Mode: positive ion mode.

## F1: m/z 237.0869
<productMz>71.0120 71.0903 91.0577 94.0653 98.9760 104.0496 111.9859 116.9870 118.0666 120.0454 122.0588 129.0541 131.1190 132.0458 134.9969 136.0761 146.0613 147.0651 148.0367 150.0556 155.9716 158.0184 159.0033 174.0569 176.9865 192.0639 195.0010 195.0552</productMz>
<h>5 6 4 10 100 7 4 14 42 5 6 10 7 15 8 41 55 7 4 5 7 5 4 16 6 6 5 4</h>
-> Formula: undetermined. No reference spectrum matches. Observed at 0.8 min.

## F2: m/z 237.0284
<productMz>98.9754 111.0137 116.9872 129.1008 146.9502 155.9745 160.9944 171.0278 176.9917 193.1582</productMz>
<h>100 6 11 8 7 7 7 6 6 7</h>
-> Reads as inorganic or metal-containing ion. A better scan would help confirm this. Observed at 1.2 min.

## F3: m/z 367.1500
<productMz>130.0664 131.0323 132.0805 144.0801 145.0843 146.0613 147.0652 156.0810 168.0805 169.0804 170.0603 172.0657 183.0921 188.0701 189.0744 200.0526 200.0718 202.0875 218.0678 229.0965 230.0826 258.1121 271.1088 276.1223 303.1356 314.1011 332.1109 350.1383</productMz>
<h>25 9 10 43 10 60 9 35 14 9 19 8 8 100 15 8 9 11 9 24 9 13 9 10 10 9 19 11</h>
<ann>"" "" "C9H10N+" "C10H10N+" "" "" "" "C11H10N+" "C12H10N+" "" "C11H8NO+" "" "C12H11N2+" "C11H10NO2+" "" "" "C12H10NO2+" "C12H12NO2+" "" "C13H13N2O2+" "C13H12NO3+" "C15H16NO3+" "C15H15N2O3+ loss of C2H8O4" "C15H18NO4+ loss of C2H5NO3" "C16H19N2O4+ loss of CH2O2 + H2O" "C17H16NO5+ loss of 2 H2O + NH3" "" ""</ann>
-> [M+H]+ of C17H22N2O7; best candidate, uncertain: 1-beta-D-Glucopyranosyl-L-tryptophan, NC(Cc1cn(C2OC(CO)C(O)C(O)C2O)c2ccccc12)C(=O)O. Observed at 1.5 min.
Possible structures for C17H22N2O7 [M+H]+ (probability): 1-beta-D-Glucopyranosyl-L-tryptophan, NC(Cc1cn(C2OC(CO)C(O)C(O)C2O)c2ccccc12)C(=O)O: 0.69; Tryptophan 2-C-mannoside, NC(Cc1c(C2OC(CO)C(O)C(O)C2O)[nH]c2ccccc12)C(=O)O: 0.09; other: 0.22

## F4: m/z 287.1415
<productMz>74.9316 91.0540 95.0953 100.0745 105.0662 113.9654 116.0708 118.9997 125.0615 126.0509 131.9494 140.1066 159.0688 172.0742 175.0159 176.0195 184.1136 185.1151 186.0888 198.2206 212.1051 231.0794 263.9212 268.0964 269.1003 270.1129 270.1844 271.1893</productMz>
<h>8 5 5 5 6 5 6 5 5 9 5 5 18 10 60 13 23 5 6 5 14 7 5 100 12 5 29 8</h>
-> Formula: undetermined. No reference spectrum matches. Observed at 5.1 min.

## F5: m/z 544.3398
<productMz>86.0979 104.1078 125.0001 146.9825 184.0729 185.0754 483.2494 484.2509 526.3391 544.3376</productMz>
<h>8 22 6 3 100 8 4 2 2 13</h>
<ann>"" "C5H14NO+" "C2H6O4P+" "" "C5H15NO4P+" "" "" "" "" ""</ann>
-> Likely the lipid LPC 20:4 (C28H50NO7P, [M+H]+). Observed at 6.4 min.

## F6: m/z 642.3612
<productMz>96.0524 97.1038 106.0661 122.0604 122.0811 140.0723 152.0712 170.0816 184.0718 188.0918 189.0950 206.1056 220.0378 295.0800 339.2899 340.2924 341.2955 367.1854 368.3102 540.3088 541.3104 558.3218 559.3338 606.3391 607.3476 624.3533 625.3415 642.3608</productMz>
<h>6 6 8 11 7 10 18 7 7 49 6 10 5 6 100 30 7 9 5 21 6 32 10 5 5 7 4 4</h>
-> Formula: undetermined. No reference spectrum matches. Observed at 6.5 min.

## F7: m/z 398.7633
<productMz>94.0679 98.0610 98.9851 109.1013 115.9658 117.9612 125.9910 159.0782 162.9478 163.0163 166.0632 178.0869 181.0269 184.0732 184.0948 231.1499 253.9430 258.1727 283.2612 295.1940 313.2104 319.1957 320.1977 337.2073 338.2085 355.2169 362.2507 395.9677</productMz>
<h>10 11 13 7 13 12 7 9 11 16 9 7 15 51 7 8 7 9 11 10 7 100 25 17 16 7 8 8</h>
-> Formula: undetermined. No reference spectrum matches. Observed at 6.8 min.

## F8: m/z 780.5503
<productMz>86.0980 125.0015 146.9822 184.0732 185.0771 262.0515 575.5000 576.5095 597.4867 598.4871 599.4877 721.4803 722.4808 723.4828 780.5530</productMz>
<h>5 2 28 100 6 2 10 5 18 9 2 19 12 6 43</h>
<ann>"" "" "C2H5NaO4P+" "" "" "" "C35H68NaO4+" "" "" "" "" "C39H71NaO8P+ loss of C3H9N" "" "" "C42H80NNaO8P+ (precursor)"</ann>
-> Best ion formula, uncertain: C42H80NNaO8P+. Likely class: Glycerophospholipids. Observed at 7.0 min.

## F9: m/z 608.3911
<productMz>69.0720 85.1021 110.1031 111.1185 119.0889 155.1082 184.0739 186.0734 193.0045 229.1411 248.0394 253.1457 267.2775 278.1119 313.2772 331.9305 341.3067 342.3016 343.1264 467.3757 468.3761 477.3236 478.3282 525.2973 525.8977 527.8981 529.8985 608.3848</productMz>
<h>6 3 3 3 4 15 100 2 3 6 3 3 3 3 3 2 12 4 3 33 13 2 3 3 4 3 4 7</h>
<ann>"" "" "" "" "" "" "C5H15NO4P+" "" "" "" "" "" "" "" "" "" "C21H41O3+" "" "" "C28H51O5+" "" "" "" "" "" "" "" ""</ann>
-> Best ion formula, uncertain: C30H59NO9P+. Likely class: Glycerophospholipids. A better scan would help confirm this. Observed at 7.8 min.

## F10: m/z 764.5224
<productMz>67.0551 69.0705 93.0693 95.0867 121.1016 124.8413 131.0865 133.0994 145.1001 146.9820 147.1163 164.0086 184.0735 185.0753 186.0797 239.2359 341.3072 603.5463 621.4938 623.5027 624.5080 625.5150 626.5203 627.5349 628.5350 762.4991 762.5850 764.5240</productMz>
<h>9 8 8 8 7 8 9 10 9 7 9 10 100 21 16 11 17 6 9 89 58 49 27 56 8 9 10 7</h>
<ann>"C5H7+" "C5H9+" "C7H9+" "" "C9H13+" "" "C10H11+" "" "" "" "C11H15+" "" "C5H15NO4P+" "" "" "C16H31O+" "C21H41O3+" "" "" "" "" "" "" "C41H71O4+" "" "" "" "C43H75NO8P+ (precursor)"</ann>
-> Ion formula C43H75NO8P+; adduct and structure open. Likely class: Glycerophospholipids. A better scan would help confirm this. Observed at 8.0 min.

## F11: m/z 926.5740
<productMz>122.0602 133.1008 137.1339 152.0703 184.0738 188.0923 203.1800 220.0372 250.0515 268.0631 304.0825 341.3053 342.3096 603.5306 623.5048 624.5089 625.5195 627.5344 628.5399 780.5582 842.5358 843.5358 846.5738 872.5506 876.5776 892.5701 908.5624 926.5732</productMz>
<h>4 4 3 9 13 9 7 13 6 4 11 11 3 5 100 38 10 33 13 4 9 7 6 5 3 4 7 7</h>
<ann>"" "" "" "C8H10NO2+" "C5H15NO4P+" "C8H14NO4+" "C15H23+" "C7H11NO5P+" "C15H8NO3+" "" "C15H14NO6+" "C21H41O3+" "" "" "" "" "" "C41H71O4+" "" "C44H79NO8P+" "C48H77NO9P+ loss of CH8O4" "C45H80O12P+ loss of C4H5NO" "" "" "" "" "C49H83NO12P+ loss of H2O" "C49H85NO13P+ (precursor)"</ann>
-> Tentatively CCC=CCC=CCC=CCC=CCC=CCC=CCCC(=O)OC(COC(=O)CCCCCCCCCCCCCCC)COP(=O)(O)OCCNCC1(O)OCC(O)C(O)C1O or a related isomer (C49H84NO13P, [M+H]+). Likely class: Glycerophospholipids. Observed at 8.4 min.
Possible structures for C49H84NO13P [M+H]+ (probability): CCC=CCC=CCC=CCC=CCC=CCC=CCCC(=O)OC(COC(=O)CCCCCCCCCCCCCCC)COP(=O)(O)OCCNCC1(O)OCC(O)C(O)C1O: 0.51; other: 0.49

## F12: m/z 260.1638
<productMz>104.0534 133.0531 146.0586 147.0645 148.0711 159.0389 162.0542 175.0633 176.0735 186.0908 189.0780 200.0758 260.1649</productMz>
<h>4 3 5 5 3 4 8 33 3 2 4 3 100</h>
<ann>"" "" "" "" "" "" "" "C10H9NO2+•" "" "C12H12NO+ loss of C4H10O" "C11H11NO2+•" "" "C16H22NO2+ (precursor)"</ann>
-> Tentatively 2-heptyl-3-hydroxy-4(1H)-Quinolone, CCCCCCCc1nc2ccccc2c(O)c1O or a related isomer (C16H21NO2, [M+H]+). Likely class: Quinolines and derivatives. Observed at 8.4 min.
Possible structures for C16H21NO2 [M+H]+ (probability): 2-heptyl-3-hydroxy-4(1H)-Quinolone, CCCCCCCc1nc2ccccc2c(O)c1O: 0.31; other: 0.69

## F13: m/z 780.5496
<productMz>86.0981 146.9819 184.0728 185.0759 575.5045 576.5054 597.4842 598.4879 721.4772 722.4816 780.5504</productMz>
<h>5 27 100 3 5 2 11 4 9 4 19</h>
<ann>"" "C2H5NaO4P+" "" "" "" "" "" "" "C39H71NaO8P+ loss of C3H9N" "" "C42H80NNaO8P+ (precursor)"</ann>
-> Best ion formula, uncertain: C42H80NNaO8P+. Likely class: Glycerophospholipids. Observed at 8.8 min.

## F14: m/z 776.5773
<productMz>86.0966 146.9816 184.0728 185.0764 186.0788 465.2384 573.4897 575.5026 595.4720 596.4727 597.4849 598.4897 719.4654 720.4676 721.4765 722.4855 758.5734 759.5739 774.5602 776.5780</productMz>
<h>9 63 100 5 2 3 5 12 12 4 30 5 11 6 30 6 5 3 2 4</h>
<ann>"C5H12N+" "" "C5H15NO4P+" "" "" "" "" "C37H67O4+" "" "" "C32H70O7P+" "" "" "" "" "" "C42H81NO8P+ loss of H2O" "" "" "C42H83NO9P+ (precursor)"</ann>
-> Best ion formula, uncertain: C42H83NO9P+. Observed at 8.9 min.

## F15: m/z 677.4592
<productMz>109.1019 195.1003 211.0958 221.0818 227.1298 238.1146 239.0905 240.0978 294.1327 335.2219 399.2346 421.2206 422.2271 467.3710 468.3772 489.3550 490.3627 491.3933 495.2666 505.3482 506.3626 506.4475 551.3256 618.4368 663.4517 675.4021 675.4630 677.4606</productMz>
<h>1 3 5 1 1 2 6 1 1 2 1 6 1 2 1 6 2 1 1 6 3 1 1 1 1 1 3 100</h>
<ann>"C8H13+" "C9H16NaO3+" "C11H15O4+" "C12H13O4+" "" "" "" "" "" "C20H31O4+" "C19H36NaO7+" "C21H34NaO7+" "C21H35NaO7+•" "" "" "C28H50NaO5+" "" "C27H55O7+" "" "C28H50NaO6+" "C30H50O6+•" "" "" "" "" "" "" "C37H66NaO9+ (precursor)"</ann>
-> Best ion formula, uncertain: C37H66NaO9+. Observed at 10.1 min.

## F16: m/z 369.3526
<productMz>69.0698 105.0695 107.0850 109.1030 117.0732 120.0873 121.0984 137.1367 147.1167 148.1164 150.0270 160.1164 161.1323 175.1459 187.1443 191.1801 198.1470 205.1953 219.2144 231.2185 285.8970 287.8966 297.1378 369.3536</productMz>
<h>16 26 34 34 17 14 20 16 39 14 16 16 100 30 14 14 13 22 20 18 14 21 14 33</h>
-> Best ion formula, uncertain: C27H45+. Observed at 11.6 min.

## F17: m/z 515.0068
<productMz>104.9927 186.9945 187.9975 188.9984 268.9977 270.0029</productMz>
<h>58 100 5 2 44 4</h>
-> Candidate ion formulas, none certain: C18H15N2O12S2+, score 0.31. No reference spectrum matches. Observed at 12.8 min.

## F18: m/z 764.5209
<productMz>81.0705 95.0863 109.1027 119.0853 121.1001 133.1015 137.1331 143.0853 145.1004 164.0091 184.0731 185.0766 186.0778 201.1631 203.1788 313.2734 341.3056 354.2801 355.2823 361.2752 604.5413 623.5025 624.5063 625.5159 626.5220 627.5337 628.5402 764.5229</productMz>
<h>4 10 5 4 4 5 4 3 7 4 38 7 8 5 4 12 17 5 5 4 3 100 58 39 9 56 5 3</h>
<ann>"" "C7H11+" "" "C9H11+" "" "C10H13+" "" "" "C11H13+" "" "C5H15NO4P+" "" "" "C15H21+" "" "C19H37O3+" "C21H41O3+" "C24H36NO+" "" "" "" "" "" "" "" "C41H71O4+" "" "C43H75NO8P+ (precursor)"</ann>
-> Ion formula C43H75NO8P+; adduct and structure open. Observed at 13.0 min.

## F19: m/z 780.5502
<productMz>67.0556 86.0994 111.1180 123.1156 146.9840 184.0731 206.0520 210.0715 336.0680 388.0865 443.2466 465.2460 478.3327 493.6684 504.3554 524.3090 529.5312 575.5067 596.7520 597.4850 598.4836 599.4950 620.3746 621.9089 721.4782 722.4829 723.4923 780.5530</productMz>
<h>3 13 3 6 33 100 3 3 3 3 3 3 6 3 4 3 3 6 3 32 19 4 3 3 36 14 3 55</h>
<ann>"" "" "" "" "C4H4O4P+" "" "" "" "" "" "" "" "" "" "" "" "" "" "" "" "" "" "" "" "C39H71NaO8P+ loss of C3H9N" "" "" "C42H80NNaO8P+ (precursor)"</ann>
-> Best ion formula, uncertain: C42H80NNaO8P+. Observed at 13.4 min.

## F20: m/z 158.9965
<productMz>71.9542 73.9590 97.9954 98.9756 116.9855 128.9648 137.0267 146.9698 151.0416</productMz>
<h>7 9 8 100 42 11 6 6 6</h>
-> Reads as inorganic or metal-containing ion. Observed at 13.5 min.

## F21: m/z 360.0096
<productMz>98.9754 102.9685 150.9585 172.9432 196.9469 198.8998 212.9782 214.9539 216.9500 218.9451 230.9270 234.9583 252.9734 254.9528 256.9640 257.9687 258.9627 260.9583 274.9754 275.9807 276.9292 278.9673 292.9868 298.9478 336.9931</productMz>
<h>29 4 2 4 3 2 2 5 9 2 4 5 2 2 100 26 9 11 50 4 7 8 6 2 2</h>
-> Reads as inorganic or metal-containing ion. Observed at 13.7 min.

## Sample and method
Instrument: impact
Run details: time: 72 h; run type: medium control; medium: Romling artificial sputum medium; setting: static 24-well plate, 37 C
Project: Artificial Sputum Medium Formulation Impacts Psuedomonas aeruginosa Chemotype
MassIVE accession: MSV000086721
